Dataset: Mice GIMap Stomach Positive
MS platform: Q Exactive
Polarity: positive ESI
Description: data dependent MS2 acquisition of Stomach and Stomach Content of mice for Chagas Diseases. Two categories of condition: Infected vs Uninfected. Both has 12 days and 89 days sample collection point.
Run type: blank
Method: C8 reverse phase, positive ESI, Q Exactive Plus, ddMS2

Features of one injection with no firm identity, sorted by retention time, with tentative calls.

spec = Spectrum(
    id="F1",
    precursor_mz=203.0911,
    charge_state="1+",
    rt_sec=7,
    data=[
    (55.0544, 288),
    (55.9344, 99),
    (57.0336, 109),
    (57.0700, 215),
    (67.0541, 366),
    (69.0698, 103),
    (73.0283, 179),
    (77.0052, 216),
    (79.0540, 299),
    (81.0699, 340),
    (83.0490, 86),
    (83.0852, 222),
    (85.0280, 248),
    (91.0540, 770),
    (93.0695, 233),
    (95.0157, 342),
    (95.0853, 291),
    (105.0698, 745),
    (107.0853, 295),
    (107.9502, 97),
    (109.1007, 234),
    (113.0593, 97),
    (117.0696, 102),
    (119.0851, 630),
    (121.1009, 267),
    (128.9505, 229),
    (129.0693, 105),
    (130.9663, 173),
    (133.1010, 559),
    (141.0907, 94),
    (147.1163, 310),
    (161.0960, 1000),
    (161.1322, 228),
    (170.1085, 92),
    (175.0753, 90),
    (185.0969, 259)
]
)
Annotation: Peaks explained: 105.0698 C8H9+, 91.0540 C7H7+, 67.0541 C5H7+. Ion formula probably C9H15O5+.

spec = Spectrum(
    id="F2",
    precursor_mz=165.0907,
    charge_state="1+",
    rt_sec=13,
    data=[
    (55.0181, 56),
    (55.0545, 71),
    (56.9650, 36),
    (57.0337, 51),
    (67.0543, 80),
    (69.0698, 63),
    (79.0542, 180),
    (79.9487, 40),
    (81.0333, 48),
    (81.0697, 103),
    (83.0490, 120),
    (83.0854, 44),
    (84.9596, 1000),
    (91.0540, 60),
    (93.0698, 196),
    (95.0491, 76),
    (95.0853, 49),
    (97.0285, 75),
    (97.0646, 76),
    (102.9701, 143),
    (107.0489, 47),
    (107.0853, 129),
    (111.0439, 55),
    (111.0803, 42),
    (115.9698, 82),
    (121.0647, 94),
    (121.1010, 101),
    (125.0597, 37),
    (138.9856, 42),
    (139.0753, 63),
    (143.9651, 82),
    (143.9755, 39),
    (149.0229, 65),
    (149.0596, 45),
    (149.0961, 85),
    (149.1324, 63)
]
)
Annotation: Main product ions: 93.0698 C7H9+, 79.0542 C6H7+. C10H13O2+; most likely C10H12O2 as [M+H]+. No structure assigned. Some main peaks are unassigned, so the spectrum may be mixed.

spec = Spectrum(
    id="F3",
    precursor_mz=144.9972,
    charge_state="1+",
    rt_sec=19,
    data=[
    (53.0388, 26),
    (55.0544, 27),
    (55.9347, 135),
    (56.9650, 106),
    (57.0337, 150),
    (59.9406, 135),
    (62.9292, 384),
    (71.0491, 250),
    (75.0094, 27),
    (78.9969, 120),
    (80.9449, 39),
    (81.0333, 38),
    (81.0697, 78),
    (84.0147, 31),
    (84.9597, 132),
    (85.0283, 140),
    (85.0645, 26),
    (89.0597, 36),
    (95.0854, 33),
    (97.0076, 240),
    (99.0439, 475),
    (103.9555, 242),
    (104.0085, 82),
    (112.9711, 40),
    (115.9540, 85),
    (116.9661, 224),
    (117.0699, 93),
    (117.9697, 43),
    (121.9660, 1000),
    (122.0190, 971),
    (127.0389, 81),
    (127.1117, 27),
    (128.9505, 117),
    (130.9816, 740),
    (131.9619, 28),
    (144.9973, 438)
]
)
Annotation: Mass differences fit C2H4 to 116.9661. Fragments with one fitting formula: 85.0283 C4H5O2+, 57.0337 C3H5O+.

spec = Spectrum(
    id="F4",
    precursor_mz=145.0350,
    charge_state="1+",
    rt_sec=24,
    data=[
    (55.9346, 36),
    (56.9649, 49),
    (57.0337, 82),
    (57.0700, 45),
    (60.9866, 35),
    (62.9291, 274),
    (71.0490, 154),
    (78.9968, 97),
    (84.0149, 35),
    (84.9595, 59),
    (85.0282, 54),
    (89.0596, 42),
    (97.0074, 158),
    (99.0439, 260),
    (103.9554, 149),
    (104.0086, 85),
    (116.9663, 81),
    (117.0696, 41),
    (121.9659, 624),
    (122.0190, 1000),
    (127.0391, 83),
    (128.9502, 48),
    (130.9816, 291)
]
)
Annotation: Fragments with one fitting formula: 99.0439 C5H7O2+, 85.0282 C4H5O2+, 71.0490 C4H7O+.

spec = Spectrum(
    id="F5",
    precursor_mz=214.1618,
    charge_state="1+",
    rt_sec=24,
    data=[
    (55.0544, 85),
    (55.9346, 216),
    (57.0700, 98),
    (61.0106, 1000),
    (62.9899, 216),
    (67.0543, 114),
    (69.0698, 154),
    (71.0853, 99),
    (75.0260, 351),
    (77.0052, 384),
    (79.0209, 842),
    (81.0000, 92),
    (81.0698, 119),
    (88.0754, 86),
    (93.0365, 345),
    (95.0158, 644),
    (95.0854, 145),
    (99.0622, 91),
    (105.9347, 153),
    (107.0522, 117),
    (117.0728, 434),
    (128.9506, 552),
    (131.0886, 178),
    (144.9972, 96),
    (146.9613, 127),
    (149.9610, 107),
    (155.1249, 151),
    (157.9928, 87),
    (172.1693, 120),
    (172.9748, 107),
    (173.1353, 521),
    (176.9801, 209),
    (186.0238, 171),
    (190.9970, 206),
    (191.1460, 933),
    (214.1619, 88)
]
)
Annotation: Ion formula probably C12H24NS+. This spectrum alone may not be enough to confirm it. Some main peaks are unassigned, so the spectrum may be mixed.

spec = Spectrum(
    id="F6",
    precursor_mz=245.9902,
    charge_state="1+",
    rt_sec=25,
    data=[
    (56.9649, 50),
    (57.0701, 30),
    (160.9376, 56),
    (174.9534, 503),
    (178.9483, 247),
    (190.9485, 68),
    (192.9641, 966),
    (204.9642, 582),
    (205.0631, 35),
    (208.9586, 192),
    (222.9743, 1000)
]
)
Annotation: Likely inorganic or metal-containing ion.

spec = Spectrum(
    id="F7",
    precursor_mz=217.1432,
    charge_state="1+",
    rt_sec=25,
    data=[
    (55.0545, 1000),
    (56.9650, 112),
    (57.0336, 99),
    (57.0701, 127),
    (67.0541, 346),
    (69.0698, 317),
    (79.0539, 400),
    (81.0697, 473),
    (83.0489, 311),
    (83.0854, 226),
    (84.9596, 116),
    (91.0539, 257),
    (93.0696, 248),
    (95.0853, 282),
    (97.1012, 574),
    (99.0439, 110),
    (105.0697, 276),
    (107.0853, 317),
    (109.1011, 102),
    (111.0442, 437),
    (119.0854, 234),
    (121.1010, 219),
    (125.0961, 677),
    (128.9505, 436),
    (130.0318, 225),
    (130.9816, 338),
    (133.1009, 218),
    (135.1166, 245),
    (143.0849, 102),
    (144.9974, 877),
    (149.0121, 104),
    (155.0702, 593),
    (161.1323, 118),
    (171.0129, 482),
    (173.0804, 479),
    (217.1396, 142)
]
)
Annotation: Assigned ions: 173.0804 C8H13O4+, 155.0702 C8H11O3+, 125.0961 C8H13O+, 97.1012 C7H13+, 81.0697 C6H9+, 55.0545 C4H7+. C11H21O4+; most likely C11H20O4 as [M+H]+. No structure assigned.

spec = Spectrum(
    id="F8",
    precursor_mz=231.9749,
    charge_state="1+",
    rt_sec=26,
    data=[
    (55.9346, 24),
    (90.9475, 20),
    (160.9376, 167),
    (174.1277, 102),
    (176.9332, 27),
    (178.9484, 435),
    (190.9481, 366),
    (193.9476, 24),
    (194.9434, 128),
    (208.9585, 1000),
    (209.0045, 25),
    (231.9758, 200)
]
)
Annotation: Likely inorganic or metal-containing ion.
